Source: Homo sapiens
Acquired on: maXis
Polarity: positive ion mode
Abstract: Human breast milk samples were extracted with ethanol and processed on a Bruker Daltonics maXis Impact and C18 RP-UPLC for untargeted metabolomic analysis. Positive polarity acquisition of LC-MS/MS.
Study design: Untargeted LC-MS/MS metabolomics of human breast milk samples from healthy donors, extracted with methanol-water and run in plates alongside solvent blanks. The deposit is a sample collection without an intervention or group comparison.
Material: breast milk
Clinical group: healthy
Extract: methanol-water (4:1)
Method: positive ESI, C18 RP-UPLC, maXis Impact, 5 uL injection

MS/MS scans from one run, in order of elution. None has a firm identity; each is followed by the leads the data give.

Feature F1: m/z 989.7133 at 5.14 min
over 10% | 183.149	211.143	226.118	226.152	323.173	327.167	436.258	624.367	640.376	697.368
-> No annotation.

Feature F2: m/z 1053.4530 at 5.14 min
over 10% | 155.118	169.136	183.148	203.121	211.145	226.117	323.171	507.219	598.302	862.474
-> Low-mass fragments fit 155.118 C8H15N2O+.

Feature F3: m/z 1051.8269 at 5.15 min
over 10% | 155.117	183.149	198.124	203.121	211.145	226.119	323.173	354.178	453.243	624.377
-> Unassigned.

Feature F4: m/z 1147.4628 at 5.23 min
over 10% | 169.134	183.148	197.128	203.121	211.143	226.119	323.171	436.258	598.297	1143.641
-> Low-mass fragments fit 169.134 C9H17N2O+.
